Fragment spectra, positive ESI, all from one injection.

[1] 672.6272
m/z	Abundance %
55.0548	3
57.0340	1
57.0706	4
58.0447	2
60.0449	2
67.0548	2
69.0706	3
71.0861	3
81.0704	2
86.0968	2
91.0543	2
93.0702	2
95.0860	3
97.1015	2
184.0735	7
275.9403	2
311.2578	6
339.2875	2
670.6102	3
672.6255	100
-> Small ions: 97.1015 C7H13+, 95.0860 C7H11+, 93.0702 C7H9+, 91.0543 C7H7+, 86.0968 C5H12N+, 81.0704 C6H9+, 71.0861 C5H11+, 69.0706 C5H9+, 67.0548 C5H7+, 60.0449 C2H6NO+, 57.0706 C4H9+, 57.0340 C3H5O+, 55.0548 C4H7+. Often a marker: 91.0543 (benzyl or tropylium); isomers are possible. No confident formula. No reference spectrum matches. Elutes at 4.3 min.

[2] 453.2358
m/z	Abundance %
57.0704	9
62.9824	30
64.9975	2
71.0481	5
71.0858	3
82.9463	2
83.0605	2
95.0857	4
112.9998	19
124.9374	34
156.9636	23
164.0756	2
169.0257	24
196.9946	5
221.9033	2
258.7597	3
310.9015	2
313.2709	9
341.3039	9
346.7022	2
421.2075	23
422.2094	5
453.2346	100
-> Small ions: 95.0857 C7H11+, 83.0605 C4H7N2+, 71.0858 C5H11+, 57.0704 C4H9+. No confident formula. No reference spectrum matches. Elutes at 4.4 min.

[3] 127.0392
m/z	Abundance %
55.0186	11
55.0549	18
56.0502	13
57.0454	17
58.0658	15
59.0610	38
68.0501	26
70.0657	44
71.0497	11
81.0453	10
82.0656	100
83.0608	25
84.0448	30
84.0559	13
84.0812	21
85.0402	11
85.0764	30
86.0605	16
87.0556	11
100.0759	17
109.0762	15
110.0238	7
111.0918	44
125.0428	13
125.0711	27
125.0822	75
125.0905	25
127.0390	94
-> Small ions: 85.0402 C3H5N2O+, 81.0453 C4H5N2+, 71.0497 C4H7O+, 57.0454 C2H5N2+, 55.0549 C4H7+, 55.0186 C3H3O+. No confident formula. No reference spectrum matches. Elutes at 4.2 min.

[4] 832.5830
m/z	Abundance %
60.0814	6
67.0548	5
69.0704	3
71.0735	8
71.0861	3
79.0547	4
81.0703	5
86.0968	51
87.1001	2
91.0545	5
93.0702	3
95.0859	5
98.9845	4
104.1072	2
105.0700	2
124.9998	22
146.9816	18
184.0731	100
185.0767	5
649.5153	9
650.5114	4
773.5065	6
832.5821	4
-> Tentative composition C46H84NNaO8P+. Likely class: Glycerophospholipids. Confidence 0.57. Elutes at 4.2 min.
Peaks:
  832.5821 = precursor
  146.9816 = C2H5NaO4P+
  95.0859 = C7H11+
  91.0545 = C7H7+
  86.0968 = C5H12N+
  81.0703 = C6H9+
  67.0548 = C5H7+
  60.0814 = C3H10N+

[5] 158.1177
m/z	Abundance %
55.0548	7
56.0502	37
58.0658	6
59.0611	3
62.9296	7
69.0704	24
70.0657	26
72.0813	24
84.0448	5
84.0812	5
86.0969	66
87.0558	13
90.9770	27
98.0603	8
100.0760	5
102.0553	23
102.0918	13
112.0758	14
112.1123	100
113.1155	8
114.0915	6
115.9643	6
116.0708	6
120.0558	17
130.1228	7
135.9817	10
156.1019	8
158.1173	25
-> Likely formula C8H15NO2 ([M+H]+, ion C8H16NO2+). Confidence 0.85. Elutes at 4.2 min.
Possible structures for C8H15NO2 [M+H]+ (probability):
  2-(ethenylamino)-4-methylpentanoic acid, C=CNC(CC(C)C)C(=O)O, p=0.13
  2-methyl-4-(2-methylpropyl)-1,3-oxazolidin-5-one, CC(C)CC1NC(C)OC1=O, p=0.04
  not listed, p=0.83
Peaks:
  158.1173 = precursor
  130.1228 = C7H16NO+ (CO lost)
  116.0708 = C5H10NO2+ (C3H6 lost)
  114.0915 = C6H12NO+ (C2H4O lost)
  112.1123 = C7H14N+ (CH2O2 lost)
  112.0758 = C6H10NO+ (C2H6O lost)
  102.0918 = C5H12NO+ (C3H4O lost)
  102.0553 = C4H8NO2+ (C4H8 lost)
  100.0760 = C5H10NO+ (C3H6O lost)
  98.0603 = C5H8NO+ (C3H8O lost)
  86.0969 = C5H12N+ (C3H4O2 lost)
  84.0812 = C5H10N+ (C3H6O2 lost)
  84.0448 = C4H6NO+ (C4H10O lost)
  72.0813 = C4H10N+ (C4H6O2 lost)
  70.0657 = C4H8N+ (C4H8O2 lost)
  69.0704 = C5H9+ (C3H7NO2 lost)
  58.0658 = C3H8N+
  56.0502 = C3H6N+
  55.0548 = C4H7+

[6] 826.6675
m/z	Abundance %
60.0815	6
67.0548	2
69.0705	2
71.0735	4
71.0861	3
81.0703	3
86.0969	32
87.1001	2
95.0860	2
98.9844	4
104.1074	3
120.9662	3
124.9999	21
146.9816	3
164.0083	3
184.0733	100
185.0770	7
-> Likely formula C48H92NO7P ([M+H]+, ion C48H93NO7P+). Likely class: Glycerophospholipids. A better scan would help confirm this. Confidence 0.82. Elutes at 4.4 min.
Peaks:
  184.0733 = C5H15NO4P+
  124.9999 = C2H6O4P+
  86.0969 = C5H12N+
  60.0815 = C3H10N+

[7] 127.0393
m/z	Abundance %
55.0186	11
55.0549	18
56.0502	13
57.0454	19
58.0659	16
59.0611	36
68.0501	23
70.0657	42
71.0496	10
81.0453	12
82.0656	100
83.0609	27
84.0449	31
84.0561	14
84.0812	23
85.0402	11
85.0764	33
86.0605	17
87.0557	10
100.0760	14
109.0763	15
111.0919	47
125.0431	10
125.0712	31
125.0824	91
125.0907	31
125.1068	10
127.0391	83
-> Small ions: 85.0402 C3H5N2O+, 81.0453 C4H5N2+, 71.0496 C4H7O+, 57.0454 C2H5N2+, 55.0549 C4H7+, 55.0186 C3H3O+. No confident formula. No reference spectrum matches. Elutes at 4.4 min.

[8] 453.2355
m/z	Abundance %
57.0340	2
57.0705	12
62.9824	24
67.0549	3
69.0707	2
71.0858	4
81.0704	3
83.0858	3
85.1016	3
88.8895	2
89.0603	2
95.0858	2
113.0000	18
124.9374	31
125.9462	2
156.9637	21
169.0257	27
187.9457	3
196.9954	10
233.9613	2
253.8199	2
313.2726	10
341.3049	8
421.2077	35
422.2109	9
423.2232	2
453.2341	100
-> Small ions: 95.0858 C7H11+, 89.0603 C4H9O2+, 85.1016 C6H13+, 83.0858 C6H11+, 81.0704 C6H9+, 71.0858 C5H11+, 67.0549 C5H7+, 57.0705 C4H9+, 57.0340 C3H5O+. No confident formula. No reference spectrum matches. Elutes at 4.2 min.

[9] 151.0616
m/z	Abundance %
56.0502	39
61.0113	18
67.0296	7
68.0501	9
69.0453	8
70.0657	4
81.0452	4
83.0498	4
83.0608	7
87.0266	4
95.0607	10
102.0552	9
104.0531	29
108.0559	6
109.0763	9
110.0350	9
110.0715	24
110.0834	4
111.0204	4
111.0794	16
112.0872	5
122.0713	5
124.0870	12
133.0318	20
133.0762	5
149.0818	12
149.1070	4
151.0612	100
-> Tentative composition C6H7N4O+. Elutes at 4.3 min.

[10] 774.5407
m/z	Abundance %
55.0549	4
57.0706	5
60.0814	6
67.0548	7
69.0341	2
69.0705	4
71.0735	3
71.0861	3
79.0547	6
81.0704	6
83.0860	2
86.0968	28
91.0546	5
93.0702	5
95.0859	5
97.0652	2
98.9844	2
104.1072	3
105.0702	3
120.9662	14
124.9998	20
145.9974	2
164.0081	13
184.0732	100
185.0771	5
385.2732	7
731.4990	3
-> Tentative composition C45H77NO7P+. Likely class: Glycerophospholipids. A better scan would help confirm this. Confidence 0.87. Elutes at 4.3 min.
Peaks:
  184.0732 = C5H15NO4P+
  124.9998 = C2H6O4P+
  95.0859 = C7H11+
  93.0702 = C7H9+
  91.0546 = C7H7+
  86.0968 = C5H12N+
  81.0704 = C6H9+
  79.0547 = C6H7+
  67.0548 = C5H7+
  60.0814 = C3H10N+
  57.0706 = C4H9+

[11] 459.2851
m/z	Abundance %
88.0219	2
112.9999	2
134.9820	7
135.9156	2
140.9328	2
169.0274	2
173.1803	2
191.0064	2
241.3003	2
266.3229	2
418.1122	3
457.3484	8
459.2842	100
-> Tentative composition C22H45NaO6P+. Another ion of the same compound would help confirm this. Elutes at 4.3 min.

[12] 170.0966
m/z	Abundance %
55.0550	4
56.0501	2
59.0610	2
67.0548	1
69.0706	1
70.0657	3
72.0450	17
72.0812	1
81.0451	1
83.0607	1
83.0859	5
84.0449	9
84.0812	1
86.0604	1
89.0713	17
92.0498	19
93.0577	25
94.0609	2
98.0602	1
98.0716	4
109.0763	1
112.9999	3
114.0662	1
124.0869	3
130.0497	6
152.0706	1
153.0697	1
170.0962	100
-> Ion formula C12H12N+; adduct and structure open. Elutes at 4.4 min.

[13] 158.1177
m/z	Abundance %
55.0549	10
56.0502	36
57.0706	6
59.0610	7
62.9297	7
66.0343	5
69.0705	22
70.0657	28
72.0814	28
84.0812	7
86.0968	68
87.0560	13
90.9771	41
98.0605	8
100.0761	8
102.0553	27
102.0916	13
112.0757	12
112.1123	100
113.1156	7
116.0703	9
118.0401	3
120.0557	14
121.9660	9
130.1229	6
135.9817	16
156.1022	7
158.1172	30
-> Likely formula C8H15NO2 ([M+H]+, ion C8H16NO2+). Confidence 0.85. Elutes at 4.4 min.
Possible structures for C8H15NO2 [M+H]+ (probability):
  2-(ethenylamino)-4-methylpentanoic acid, C=CNC(CC(C)C)C(=O)O, p=0.12
  2-methyl-4-(2-methylpropyl)-1,3-oxazolidin-5-one, CC(C)CC1NC(C)OC1=O, p=0.04
  not listed, p=0.84
Peaks:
  158.1172 = precursor
  130.1229 = C7H16NO+ (CO lost)
  116.0703 = C5H10NO2+ (C3H6 lost)
  112.1123 = C7H14N+ (CH2O2 lost)
  112.0757 = C6H10NO+ (C2H6O lost)
  102.0916 = C5H12NO+ (C3H4O lost)
  102.0553 = C4H8NO2+ (C4H8 lost)
  100.0761 = C5H10NO+ (C3H6O lost)
  98.0605 = C5H8NO+ (C3H8O lost)
  86.0968 = C5H12N+ (C3H4O2 lost)
  84.0812 = C5H10N+ (C3H6O2 lost)
  72.0814 = C4H10N+ (C4H6O2 lost)
  70.0657 = C4H8N+ (C4H8O2 lost)
  69.0705 = C5H9+ (C3H7NO2 lost)
  66.0343 = C4H4N+ (C4H12O2 lost)
  57.0706 = C4H9+
  56.0502 = C3H6N+
  55.0549 = C4H7+

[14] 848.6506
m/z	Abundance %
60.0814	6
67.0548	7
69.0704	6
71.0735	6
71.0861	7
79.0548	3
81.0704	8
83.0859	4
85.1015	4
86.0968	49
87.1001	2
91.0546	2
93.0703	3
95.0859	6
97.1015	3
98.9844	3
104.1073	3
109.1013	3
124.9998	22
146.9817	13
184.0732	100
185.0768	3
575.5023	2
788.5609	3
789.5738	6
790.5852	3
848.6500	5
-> Likely formula C50H90NO7P ([M+H]+, ion C50H91NO7P+). Confidence 0.84. Elutes at 4.2 min.
Peaks:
  848.6500 = precursor
  184.0732 = C5H15NO4P+
  124.9998 = C2H6O4P+
  95.0859 = C7H11+
  86.0968 = C5H12N+
  83.0859 = C6H11+
  81.0704 = C6H9+
  71.0861 = C5H11+
  69.0704 = C5H9+
  67.0548 = C5H7+
  60.0814 = C3H10N+

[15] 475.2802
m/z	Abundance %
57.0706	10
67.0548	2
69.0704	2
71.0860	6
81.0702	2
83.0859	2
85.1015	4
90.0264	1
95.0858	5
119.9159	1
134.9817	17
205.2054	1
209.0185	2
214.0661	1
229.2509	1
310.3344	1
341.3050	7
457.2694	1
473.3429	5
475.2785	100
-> Likely CCCCCCCCCCCCCCCCCC(=O)OCC(O)COP(=O)(O)OC or a close isomer (C22H45O7P, [M+Na]+). Likely class: Glycerophospholipids. Confidence 0.75. Elutes at 4.2 min.
Possible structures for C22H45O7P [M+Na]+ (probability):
  CCCCCCCCCCCCCCCCCC(=O)OCC(O)COP(=O)(O)OC, p=0.75
  not listed, p=0.25
Peaks:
  475.2785 = precursor
  457.2694 = C22H43NaO6P+ (H2O lost)
  341.3050 = C21H41O3+
  209.0185 = C4H11NaO6P+
  134.9817 = CH5NaO4P+
  95.0858 = C7H11+
  85.1015 = C6H13+
  83.0859 = C6H11+
  81.0702 = C6H9+
  71.0860 = C5H11+
  69.0704 = C5H9+
  67.0548 = C5H7+
  57.0706 = C4H9+

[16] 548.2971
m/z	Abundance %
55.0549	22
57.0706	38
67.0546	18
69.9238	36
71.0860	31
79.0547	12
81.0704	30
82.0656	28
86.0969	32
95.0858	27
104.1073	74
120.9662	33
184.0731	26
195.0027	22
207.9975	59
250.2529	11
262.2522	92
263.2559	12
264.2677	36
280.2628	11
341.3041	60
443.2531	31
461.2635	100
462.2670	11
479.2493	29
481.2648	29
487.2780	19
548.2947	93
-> A weak lead: LPS 18:0, C24H48NO9P, [M+Na]+. Confidence 0.67. Elutes at 4.3 min.
Peaks:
  548.2947 = precursor
  461.2635 = C21H43NaO7P+ (C3H5NO2 lost)
  443.2531 = C21H41NaO6P+
  341.3041 = C21H41O3+
  264.2677 = C16H35NNa+
  250.2529 = C17H32N+
  207.9975 = C3H8NNaO6P+
  195.0027 = C3H9NaO6P+
  104.1073 = C5H14NO+
  95.0858 = C7H11+
  86.0969 = C5H12N+
  82.0656 = C5H8N+
  81.0704 = C6H9+
  79.0547 = C6H7+
  71.0860 = C5H11+
  67.0546 = C5H7+
  57.0706 = C4H9+
  55.0549 = C4H7+

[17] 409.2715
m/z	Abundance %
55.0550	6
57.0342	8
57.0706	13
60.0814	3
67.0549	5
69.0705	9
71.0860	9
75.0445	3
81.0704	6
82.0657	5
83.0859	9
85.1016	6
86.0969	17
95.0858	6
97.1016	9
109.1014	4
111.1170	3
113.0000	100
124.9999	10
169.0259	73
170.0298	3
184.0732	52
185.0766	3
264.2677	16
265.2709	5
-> Small ions: 97.1016 C7H13+, 95.0858 C7H11+, 86.0969 C5H12N+, 85.1016 C6H13+, 83.0859 C6H11+, 81.0704 C6H9+, 71.0860 C5H11+, 69.0705 C5H9+, 57.0706 C4H9+, 57.0342 C3H5O+, 55.0550 C4H7+. No confident formula. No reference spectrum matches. Elutes at 4.2 min.

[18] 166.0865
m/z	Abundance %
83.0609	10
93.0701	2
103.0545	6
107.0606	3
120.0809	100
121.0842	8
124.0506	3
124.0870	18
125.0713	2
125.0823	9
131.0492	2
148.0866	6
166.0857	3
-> Likely Phenylalanine, NC(Cc1ccccc1)C(=O)O (C9H11NO2, [M+H]+). Likely class: Carboxylic acids and derivatives. Confidence 0.89. Elutes at 4.3 min.
Possible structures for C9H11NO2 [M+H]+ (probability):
  Phenylalanine, NC(Cc1ccccc1)C(=O)O, p=0.89
  not listed, p=0.11
Peaks:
  166.0857 = precursor
  120.0809 = C8H10N+ phenylalanine immonium
  103.0545 = C8H7+ (CH5NO2 lost)

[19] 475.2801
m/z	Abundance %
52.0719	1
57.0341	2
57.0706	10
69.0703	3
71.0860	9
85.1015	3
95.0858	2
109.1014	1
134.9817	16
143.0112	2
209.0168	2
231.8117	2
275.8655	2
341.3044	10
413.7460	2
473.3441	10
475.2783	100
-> Likely CCCCCCCCCCCCCCCCCC(=O)OCC(O)COP(=O)(O)OC or a close isomer (C22H45O7P, [M+Na]+). Likely class: Glycerophospholipids. Confidence 0.74. Elutes at 4.4 min.
Possible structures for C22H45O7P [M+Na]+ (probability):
  CCCCCCCCCCCCCCCCCC(=O)OCC(O)COP(=O)(O)OC, p=0.74
  not listed, p=0.26
Peaks:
  475.2783 = precursor
  341.3044 = C21H41O3+
  134.9817 = CH5NaO4P+
  109.1014 = C8H13+
  95.0858 = C7H11+
  85.1015 = C6H13+
  71.0860 = C5H11+
  69.0703 = C5H9+
  57.0706 = C4H9+
  57.0341 = C3H5O+

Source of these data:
Organism or sample type: Mus musculus
Instrument: Q Exactive Plus
Study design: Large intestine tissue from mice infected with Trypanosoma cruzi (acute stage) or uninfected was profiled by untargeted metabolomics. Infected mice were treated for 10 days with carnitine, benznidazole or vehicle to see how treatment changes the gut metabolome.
Sample metadata: time: 10 days of treatment; health: acute Chagas disease (T. cruzi infected); intestine segment position: B; treatment: vehicle; material: large intestine tissue
Study: acute stage Chagas disease carnitine treatment, large intestine (positive mode)
